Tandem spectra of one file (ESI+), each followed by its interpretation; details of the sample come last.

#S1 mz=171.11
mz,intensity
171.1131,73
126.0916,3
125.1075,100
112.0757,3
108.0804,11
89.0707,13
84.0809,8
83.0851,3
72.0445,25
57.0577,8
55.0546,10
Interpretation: Small ions: 89.0707 C3H9N2O+. Eluted at 4 s.

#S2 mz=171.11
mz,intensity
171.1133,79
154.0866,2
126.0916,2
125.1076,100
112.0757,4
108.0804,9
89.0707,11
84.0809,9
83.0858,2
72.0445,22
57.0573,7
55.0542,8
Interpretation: Small ions: 89.0707 C3H9N2O+. Eluted at 84 s.

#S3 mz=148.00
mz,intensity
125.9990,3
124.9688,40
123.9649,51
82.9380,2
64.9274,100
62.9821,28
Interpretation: Reads as inorganic or metal-containing ion. Eluted at 111 s.

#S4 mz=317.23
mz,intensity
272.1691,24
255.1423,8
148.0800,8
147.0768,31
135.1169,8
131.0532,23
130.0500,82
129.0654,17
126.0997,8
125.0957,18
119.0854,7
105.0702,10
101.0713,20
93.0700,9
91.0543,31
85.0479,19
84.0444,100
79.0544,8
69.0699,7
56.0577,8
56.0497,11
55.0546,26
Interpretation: Small ions: 135.1169 C10H15+, 125.0957 C8H13O+, 119.0854 C9H11+, 105.0702 C8H9+, 101.0713 C4H9N2O+, 93.0700 C7H9+, 91.0543 C7H7+, 84.0444 C4H6NO+, 79.0544 C6H7+, 69.0699 C5H9+, 56.0497 C3H6N+, 55.0546 C4H7+. Eluted at 251 s.

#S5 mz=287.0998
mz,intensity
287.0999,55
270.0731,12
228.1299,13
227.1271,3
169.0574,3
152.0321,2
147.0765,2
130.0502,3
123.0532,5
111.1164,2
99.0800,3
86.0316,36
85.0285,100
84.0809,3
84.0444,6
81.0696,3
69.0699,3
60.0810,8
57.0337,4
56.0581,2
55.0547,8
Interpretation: Small ions: 85.0285 C4H5O2+, 84.0444 C4H6NO+, 60.0810 C3H10N+, 55.0547 C4H7+. Eluted at 263 s.

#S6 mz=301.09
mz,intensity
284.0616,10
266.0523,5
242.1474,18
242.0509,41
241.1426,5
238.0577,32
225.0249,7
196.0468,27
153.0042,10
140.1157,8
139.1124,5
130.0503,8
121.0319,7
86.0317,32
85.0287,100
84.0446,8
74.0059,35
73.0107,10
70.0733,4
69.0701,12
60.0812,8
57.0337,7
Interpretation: Small ions: 130.0503 C5H8NO3+, 85.0287 C4H5O2+, 84.0446 C4H6NO+, 69.0701 C5H9+, 60.0812 C3H10N+, 57.0337 C3H5O+. Eluted at 264 s.

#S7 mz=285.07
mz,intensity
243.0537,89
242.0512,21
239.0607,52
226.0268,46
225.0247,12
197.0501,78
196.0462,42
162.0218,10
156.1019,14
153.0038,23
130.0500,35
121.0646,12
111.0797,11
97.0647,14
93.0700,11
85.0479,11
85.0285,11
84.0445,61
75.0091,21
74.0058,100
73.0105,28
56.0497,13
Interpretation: Small ions: 130.0500 C5H8NO3+, 97.0647 C6H9O+, 93.0700 C7H9+, 85.0285 C4H5O2+, 84.0445 C4H6NO+, 56.0497 C3H6N+. Eluted at 265 s.

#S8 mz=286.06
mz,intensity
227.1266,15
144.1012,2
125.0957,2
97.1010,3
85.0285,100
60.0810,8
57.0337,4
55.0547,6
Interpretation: Small ions: 85.0285 C4H5O2+, 60.0810 C3H10N+, 55.0547 C4H7+. Eluted at 265 s.

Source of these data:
Source: Homo sapiens
Mass spectrometer: Q Exactive
Extract: chloroform/methanol/water (1:3:1)
Clinical group: resistant hypertension patients
Material: urine
Method: pHILIC, Q Exactive, positive mode MS/MS
Smoking: NonSmoker
Project: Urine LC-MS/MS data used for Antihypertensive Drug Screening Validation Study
